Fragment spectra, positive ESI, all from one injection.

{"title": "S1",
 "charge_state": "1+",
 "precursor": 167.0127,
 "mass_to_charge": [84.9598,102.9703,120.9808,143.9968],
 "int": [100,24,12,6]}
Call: Reads as inorganic or metal-containing ion. Estimated probability 0.80. RT = 393 s

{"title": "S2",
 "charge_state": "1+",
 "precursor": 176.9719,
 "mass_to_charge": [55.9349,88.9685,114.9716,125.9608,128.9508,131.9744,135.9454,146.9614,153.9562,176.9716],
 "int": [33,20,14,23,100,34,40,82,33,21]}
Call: Reads as inorganic or metal-containing ion. Estimated probability 0.80. RT = 386 s

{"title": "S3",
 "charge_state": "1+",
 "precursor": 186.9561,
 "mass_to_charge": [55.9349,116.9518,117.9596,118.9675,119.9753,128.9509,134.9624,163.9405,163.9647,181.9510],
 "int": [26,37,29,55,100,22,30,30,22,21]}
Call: Reads as inorganic or metal-containing ion. Estimated probability 0.80. RT = 383 s

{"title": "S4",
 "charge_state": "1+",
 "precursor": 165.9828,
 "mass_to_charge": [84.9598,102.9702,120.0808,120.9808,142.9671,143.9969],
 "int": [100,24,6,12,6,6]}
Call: Reads as inorganic or metal-containing ion. Estimated probability 0.80. RT = 391 s

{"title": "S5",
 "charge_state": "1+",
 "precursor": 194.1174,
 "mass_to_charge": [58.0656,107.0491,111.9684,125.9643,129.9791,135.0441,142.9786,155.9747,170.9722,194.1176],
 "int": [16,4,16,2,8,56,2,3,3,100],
 "ann": ["C3H8N+","C7H7O+","","","","C8H7O2+","","","","C11H16NO2+ precursor"]}
Call: Ion formula probably C11H16NO2+. May be an in-source fragment. Estimated probability 0.53. RT = 383 s

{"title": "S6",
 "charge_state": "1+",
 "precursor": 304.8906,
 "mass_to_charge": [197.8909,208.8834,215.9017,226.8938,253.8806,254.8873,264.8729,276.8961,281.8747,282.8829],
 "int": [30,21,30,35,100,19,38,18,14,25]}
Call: Reads as inorganic or metal-containing ion. Estimated probability 0.80. RT = 383 s

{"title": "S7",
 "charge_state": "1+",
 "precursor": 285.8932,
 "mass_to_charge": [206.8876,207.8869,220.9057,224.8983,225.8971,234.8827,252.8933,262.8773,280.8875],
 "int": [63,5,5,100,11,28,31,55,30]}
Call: Reads as inorganic or metal-containing ion. Estimated probability 0.80. RT = 384 s

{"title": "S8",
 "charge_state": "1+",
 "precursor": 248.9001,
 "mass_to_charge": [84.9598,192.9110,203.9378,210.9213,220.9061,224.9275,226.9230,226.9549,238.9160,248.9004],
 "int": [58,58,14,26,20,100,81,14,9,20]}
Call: Reads as inorganic or metal-containing ion. Estimated probability 0.80. RT = 390 s

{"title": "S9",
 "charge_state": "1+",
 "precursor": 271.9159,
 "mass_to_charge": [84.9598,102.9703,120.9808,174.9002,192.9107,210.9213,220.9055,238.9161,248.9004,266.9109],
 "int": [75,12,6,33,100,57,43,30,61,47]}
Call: Reads as inorganic or metal-containing ion. Estimated probability 0.80. RT = 394 s

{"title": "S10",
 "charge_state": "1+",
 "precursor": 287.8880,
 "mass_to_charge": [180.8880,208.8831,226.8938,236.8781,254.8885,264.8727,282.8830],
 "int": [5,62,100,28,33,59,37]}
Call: Reads as inorganic or metal-containing ion. Estimated probability 0.80. RT = 380 s

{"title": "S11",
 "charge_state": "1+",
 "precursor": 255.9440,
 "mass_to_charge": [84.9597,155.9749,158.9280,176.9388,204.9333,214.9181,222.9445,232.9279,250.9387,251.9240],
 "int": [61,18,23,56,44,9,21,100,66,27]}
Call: Reads as inorganic or metal-containing ion. Estimated probability 0.80. RT = 384 s

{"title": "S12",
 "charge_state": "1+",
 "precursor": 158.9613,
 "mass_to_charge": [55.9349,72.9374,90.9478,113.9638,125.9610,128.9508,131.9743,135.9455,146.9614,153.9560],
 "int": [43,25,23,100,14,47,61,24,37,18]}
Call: Reads as inorganic or metal-containing ion. Estimated probability 0.80. RT = 383 s

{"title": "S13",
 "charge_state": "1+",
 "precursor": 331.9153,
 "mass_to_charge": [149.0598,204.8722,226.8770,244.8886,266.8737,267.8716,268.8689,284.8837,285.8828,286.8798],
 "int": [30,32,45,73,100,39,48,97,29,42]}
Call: Reads as inorganic or metal-containing ion. Estimated probability 0.80. RT = 382 s

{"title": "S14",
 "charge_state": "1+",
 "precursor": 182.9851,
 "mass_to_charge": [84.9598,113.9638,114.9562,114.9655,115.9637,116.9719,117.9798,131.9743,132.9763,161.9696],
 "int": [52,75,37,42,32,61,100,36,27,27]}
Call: Reads as inorganic or metal-containing ion. Estimated probability 0.80. RT = 387 s

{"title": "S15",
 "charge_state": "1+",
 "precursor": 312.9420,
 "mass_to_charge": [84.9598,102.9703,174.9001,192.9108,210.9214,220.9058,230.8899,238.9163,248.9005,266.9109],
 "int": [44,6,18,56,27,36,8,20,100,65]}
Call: Reads as inorganic or metal-containing ion. Estimated probability 0.80. RT = 382 s

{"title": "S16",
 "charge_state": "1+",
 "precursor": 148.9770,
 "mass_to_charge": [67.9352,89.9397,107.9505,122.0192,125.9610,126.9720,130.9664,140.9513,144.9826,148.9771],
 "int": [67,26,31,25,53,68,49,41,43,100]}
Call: Reads as inorganic or metal-containing ion. Estimated probability 0.80. RT = 393 s

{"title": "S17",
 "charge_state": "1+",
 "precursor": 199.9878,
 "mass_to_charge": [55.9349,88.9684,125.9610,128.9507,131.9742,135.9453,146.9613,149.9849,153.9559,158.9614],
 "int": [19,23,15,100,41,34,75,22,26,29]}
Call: Reads as inorganic or metal-containing ion. Estimated probability 0.80. RT = 386 s

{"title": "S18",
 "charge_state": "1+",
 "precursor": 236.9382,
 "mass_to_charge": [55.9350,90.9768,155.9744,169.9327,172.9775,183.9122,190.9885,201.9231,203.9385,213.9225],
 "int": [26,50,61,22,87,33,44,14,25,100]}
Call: Reads as inorganic or metal-containing ion. Estimated probability 0.80. RT = 395 s

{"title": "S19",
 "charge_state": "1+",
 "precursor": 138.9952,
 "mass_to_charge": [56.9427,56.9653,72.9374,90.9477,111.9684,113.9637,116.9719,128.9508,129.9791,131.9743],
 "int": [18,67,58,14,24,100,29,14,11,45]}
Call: Reads as inorganic or metal-containing ion. Estimated probability 0.80. RT = 385 s

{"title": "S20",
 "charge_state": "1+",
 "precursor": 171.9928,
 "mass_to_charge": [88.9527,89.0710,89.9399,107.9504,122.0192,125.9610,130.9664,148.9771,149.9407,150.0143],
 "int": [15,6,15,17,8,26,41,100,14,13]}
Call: Reads as inorganic or metal-containing ion. Estimated probability 0.80. RT = 385 s

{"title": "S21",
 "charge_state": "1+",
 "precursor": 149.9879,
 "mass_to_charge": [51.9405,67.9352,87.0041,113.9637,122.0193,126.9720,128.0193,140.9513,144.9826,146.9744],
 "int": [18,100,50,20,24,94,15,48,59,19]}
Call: Reads as inorganic or metal-containing ion. Estimated probability 0.80. RT = 389 s

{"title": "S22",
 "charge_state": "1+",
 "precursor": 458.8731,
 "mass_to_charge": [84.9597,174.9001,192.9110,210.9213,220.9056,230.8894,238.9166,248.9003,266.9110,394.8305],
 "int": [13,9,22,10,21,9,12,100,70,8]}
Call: Reads as inorganic or metal-containing ion. Estimated probability 0.80. RT = 384 s

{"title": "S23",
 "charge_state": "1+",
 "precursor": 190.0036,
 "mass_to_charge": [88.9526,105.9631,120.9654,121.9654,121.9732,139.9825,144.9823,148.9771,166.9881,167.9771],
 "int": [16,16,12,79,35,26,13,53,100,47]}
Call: Reads as inorganic or metal-containing ion. Estimated probability 0.80. RT = 395 s

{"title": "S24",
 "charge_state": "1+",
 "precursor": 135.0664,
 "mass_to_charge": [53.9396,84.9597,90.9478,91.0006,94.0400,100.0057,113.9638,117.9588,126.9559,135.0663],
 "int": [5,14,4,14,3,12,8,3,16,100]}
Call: Likely formula C6H6N4 ([M+H]+, ion C6H7N4+). RT = 394 s

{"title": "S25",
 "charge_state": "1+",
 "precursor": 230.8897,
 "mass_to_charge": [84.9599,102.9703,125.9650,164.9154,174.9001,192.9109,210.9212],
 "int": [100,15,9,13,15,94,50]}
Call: Reads as inorganic or metal-containing ion. Estimated probability 0.80. RT = 396 s

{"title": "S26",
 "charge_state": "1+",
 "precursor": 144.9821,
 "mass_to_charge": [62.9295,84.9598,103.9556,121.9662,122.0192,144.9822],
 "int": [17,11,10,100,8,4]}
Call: Reads as inorganic or metal-containing ion. Estimated probability 0.80. RT = 385 s

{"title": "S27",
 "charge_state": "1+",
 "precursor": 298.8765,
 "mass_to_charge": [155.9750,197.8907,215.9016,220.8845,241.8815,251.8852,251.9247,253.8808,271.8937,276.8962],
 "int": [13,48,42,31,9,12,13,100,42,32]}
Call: Reads as inorganic or metal-containing ion. Estimated probability 0.80. RT = 396 s

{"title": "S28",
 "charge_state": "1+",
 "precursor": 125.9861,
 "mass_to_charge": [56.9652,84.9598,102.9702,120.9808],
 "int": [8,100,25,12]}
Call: Likely calcium adduct ion: CaC3H4NO2+. Estimated probability 0.65. RT = 392 s

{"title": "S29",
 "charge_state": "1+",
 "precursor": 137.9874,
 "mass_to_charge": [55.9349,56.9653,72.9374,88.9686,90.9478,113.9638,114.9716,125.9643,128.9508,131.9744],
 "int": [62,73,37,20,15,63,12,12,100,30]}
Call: Reads as inorganic or metal-containing ion. Estimated probability 0.80. RT = 396 s

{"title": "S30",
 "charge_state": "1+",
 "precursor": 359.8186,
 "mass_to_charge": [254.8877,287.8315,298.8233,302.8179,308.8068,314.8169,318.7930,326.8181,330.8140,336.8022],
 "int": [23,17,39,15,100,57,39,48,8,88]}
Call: Reads as inorganic or metal-containing ion. Estimated probability 0.80. RT = 386 s
